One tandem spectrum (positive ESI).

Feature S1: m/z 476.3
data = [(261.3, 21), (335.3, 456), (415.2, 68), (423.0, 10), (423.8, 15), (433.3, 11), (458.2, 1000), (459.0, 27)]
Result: Best ion formula, uncertain: C23H43NO7P+.

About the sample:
Acquired on: LTQ-FT
